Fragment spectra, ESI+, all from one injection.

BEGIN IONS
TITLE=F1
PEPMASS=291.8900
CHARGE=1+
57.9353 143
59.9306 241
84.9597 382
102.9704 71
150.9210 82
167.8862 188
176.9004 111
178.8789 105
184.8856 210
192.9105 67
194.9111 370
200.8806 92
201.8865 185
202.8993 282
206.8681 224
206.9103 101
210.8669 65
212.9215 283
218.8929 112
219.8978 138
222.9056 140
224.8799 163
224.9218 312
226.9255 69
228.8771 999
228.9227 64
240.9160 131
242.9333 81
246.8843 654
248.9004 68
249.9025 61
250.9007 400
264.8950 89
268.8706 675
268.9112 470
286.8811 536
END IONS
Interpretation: Likely inorganic or metal-containing ion. (p = 0.80). Retention time: 8.3 min.

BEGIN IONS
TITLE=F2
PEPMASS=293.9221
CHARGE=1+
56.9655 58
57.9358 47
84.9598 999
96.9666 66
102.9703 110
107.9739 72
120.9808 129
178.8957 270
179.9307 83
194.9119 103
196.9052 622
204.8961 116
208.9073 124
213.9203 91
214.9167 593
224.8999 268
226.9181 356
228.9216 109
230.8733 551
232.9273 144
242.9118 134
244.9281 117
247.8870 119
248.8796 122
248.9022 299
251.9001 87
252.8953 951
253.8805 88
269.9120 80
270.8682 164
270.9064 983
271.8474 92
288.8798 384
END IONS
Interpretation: Likely inorganic or metal-containing ion. (p = 0.65). Retention time: 8.4 min.

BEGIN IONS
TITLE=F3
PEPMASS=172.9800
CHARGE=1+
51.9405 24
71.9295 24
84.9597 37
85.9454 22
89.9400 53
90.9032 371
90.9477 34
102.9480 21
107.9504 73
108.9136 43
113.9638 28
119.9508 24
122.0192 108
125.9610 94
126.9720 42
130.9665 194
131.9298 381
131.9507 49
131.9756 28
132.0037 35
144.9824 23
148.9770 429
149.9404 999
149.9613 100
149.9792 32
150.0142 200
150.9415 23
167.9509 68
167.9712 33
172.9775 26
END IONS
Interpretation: Likely inorganic or metal-containing ion. (p = 0.80). Retention time: 8.8 min.

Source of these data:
Mass spectrometer: Q Exactive
Method: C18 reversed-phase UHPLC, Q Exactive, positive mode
Run type: blank
Data set: EMP 500 Metabolomics
Keywords: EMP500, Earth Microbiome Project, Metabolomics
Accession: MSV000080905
